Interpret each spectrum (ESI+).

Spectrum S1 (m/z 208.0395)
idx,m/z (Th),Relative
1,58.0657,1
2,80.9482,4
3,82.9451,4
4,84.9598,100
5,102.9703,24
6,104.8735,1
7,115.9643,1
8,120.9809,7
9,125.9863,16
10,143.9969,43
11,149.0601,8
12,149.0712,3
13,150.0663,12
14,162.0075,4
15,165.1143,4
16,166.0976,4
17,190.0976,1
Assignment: Likely calcium adduct ion: CaC7H10N3O2+. Retention time: 8.3 min.

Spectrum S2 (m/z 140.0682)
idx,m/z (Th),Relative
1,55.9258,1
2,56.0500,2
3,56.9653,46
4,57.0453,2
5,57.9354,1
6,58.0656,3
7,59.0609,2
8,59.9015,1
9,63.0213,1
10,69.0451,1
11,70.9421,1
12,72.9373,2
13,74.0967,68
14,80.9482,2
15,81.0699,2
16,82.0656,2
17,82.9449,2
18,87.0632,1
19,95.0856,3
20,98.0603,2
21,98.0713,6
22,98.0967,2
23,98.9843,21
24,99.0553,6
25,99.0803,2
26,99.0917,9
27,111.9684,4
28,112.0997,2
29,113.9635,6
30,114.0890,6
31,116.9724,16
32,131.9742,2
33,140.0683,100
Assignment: Formula: undetermined. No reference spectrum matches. Retention time: 8.3 min.

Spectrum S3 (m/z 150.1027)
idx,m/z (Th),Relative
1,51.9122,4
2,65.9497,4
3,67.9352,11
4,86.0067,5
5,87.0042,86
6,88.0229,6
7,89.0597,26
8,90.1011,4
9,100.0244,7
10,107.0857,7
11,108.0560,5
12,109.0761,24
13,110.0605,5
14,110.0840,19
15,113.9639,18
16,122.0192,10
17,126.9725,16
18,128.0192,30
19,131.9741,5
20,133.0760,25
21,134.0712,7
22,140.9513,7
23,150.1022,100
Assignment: Ion formula probably C8H12N3+. Retention time: 8.3 min.

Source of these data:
Mass spectrometer: Q Exactive
Run type: blank
Method: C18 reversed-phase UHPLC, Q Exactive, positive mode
Dataset: EMP 500 Metabolomics
